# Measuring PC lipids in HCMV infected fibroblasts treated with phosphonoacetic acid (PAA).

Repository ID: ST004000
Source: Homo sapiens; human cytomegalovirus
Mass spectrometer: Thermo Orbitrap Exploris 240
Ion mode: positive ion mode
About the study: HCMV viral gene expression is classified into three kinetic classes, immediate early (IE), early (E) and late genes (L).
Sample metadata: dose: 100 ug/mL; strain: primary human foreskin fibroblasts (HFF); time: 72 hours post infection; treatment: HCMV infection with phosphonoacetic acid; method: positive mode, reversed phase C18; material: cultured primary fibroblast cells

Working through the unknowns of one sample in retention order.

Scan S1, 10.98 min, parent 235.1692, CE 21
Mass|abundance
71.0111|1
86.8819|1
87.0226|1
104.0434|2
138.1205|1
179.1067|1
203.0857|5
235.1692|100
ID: Ion formula probably C15H23O2+.

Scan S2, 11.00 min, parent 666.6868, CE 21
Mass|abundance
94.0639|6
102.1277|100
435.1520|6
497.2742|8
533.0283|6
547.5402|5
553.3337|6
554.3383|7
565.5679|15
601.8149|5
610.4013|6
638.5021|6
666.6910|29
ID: Formula candidates: C42H88N3O2+, score 0.21. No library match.

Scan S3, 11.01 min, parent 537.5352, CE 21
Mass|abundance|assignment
58.8930|2|
146.1627|2|
243.8565|2|
281.2953|25|C18H37N2+
282.2791|54|C18H36NO+
299.3058|40|C18H39N2O+
406.8928|2|
469.9242|2|
537.5352|100|C34H69N2O2+ (precursor)
ID: [M+H]+ of C34H68N2O2; probably N-[2-(hexadecanoylamino)ethyl]hexadecanamide, CCCCCCCCCCCCCCCC(=O)NCCNC(=O)CCCCCCCCCCCCCCC or a near isomer. Likely class: Fatty Acyls. Confidence 0.72.
Structure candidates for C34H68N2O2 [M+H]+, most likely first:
N-[2-(hexadecanoylamino)ethyl]hexadecanamide, CCCCCCCCCCCCCCCC(=O)NCCNC(=O)CCCCCCCCCCCCCCC: 0.72
2-hexyl-N-[2-(2-hexyldecanoylamino)ethyl]decanamide, CCCCCCCCC(CCCCCC)C(=O)NCCNC(=O)C(CCCCCC)CCCCCCCC: 0.04
not listed: 0.24

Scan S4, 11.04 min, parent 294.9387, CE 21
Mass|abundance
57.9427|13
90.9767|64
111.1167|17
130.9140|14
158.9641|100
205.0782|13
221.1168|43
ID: Probably not a sample metabolite as such: salt cluster ion, C4O4F6Na3+. Confidence 0.95.

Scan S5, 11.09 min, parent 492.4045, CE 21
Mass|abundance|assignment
85.1013|5|C6H13+
102.1276|100|C6H16N+
492.4047|10|C30H54NO4+ (precursor)
ID: Tentatively CCCCCCNC(=O)CCC(C)C1CCC2C3C(O)CC4CC(O)CCC4(C)C3CC(O)C12C (C30H53NO4, [M+H]+). Confidence 0.51.
Structure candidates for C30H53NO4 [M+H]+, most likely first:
CCCCCCNC(=O)CCC(C)C1CCC2C3C(O)CC4CC(O)CCC4(C)C3CC(O)C12C: 0.51
CCCCCCNC(=O)CCC(C)C1CCC2C3C(O)C(O)C4CC(O)CCC4(C)C3CCC12C (in silico): 0.04
not listed: 0.45

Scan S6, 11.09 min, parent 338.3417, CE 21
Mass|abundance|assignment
83.0855|1|C6H11+
111.1169|1|C8H15+
256.2635|8|C16H34NO+ loss of C6H10
303.3040|1|C22H39+ loss of H2O + NH3
321.3144|1|C22H41O+ loss of NH3
338.3417|100|C22H44NO+ (precursor)
ID: C22H44NO+; most likely C22H43NO as [M+H]+. No structure assigned. Confidence 0.75.
Structure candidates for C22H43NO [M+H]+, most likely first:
N-cyclohexylhexadecanamide, CCCCCCCCCCCCCCCC(=O)NC1CCCCC1: 0.11
not listed: 0.89

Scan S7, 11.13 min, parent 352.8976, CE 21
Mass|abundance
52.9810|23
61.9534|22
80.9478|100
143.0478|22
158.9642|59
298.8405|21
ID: Reads as inorganic or metal-containing ion. Confidence 0.80.

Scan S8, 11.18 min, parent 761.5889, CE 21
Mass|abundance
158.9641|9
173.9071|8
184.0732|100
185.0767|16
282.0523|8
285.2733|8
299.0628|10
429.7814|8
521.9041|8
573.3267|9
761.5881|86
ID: Lipid PC 34:1 (C42H82NO8P, [M+H]+); chains and positions are not fixed. The selected precursor is its M+1 isotope peak. Confidence 0.90. The spectrum may be mixed.

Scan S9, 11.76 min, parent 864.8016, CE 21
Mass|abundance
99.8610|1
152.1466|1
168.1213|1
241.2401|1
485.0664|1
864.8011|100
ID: Ion formula probably C54H106NO6+. A better scan would help confirm this.

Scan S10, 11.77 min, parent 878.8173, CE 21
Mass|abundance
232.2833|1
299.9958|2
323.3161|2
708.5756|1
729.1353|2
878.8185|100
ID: Ion formula probably C55H108NO6+. A better scan would help confirm this.

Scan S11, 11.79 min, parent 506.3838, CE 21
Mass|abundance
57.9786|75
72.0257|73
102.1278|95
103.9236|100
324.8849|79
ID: Ion formula probably C30H52NO5+. Much of the strong signal is not assigned to this ion.

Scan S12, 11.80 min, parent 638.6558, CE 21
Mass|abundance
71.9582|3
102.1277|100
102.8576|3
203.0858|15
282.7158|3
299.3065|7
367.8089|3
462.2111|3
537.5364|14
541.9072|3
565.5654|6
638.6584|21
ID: Formula candidates: C40H84N3O2+, score 0.55. Under C40H84N3O2+: assigned ions: 565.5654 C36H73N2O2+, 537.5364 C34H69N2O2+, 299.3065 C18H39N2O+, 102.1277 C6H16N+. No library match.

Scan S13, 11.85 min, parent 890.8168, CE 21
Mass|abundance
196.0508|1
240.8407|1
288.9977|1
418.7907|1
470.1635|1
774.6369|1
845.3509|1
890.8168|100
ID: Ion formula probably C56H108NO6+. A better scan would help confirm this.

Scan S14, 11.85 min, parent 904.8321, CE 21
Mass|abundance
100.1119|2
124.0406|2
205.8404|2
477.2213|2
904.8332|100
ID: Ion formula probably C57H110NO6+.

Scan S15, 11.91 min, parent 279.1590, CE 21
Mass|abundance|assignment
57.0699|5|C4H9+
71.0855|8|C5H11+
149.0233|100|C8H5O3+
167.0339|38|C8H7O4+
279.1586|7|C16H23O4+ (precursor)
ID: Tentatively MEHP, CCCCC(CC)COC(=O)c1ccccc1C(=O)O (C16H22O4, [M+H]+). Likely class: Benzene and substituted derivatives. Confidence 0.67.
Structure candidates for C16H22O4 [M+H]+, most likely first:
MEHP, CCCCC(CC)COC(=O)c1ccccc1C(=O)O: 0.67
Octyl hydrogen phthalate, CCCCCCCCOC(=O)c1ccccc1C(=O)O: 0.04
not listed: 0.29

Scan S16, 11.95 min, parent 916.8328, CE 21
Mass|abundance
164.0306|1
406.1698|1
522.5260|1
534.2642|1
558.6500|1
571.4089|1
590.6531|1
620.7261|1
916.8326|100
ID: Ion formula probably C58H110NO6+.

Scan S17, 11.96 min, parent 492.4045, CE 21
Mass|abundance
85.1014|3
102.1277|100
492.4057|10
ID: Ion formula probably C30H54NO4+. A better scan would help confirm this. Confidence 0.80.

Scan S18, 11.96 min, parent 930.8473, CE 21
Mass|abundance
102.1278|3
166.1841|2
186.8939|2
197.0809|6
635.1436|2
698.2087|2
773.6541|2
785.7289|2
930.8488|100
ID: Ion formula probably C59H112NO6+.

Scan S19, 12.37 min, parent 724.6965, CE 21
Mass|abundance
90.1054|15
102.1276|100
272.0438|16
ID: Ion formula probably C49H90NO2+. Confidence 0.71.

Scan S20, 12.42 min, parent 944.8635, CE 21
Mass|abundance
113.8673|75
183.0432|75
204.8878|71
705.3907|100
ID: Ion formula probably C60H114NO6+. Much of the strong signal is not assigned to this ion.

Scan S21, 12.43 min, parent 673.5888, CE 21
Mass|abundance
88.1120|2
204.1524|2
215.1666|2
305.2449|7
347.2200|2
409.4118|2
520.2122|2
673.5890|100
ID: Ion formula probably C45H78NaO2+. A better scan would help confirm this.

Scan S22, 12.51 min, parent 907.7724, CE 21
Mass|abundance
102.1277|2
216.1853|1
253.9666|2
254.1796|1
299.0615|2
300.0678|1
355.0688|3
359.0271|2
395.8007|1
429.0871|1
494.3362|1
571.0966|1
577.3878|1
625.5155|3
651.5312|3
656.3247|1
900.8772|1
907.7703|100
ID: Ion formula probably C57H104NaO6+.

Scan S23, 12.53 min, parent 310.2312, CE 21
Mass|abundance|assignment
65.9422|1|
67.9760|2|
83.0856|1|
121.0453|1|
125.1073|22|C7H13N2+
164.9260|1|
185.0247|1|
207.1855|46|C13H23N2+
227.9599|1|
310.2311|100|C17H32N3S+ (precursor)
ID: Tentatively N,N'-dicyclohexylthiomorpholine-4-carboximidamide, C1CCC(N=C(NC2CCCCC2)N2CCSCC2)CC1 (C17H31N3S, [M+H]+). Confidence 0.57.
Structure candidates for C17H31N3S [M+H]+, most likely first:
N,N'-dicyclohexylthiomorpholine-4-carboximidamide, C1CCC(N=C(NC2CCCCC2)N2CCSCC2)CC1: 0.57
not listed: 0.43

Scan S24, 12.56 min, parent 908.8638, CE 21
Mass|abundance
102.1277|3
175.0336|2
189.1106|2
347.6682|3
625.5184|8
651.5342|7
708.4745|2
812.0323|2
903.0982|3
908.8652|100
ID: Ion formula probably C57H114NO6+.

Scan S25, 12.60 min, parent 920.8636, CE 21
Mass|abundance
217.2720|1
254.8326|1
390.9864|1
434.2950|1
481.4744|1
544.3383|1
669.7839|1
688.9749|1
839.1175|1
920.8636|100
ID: Ion formula probably C58H114NO6+. A better scan would help confirm this.
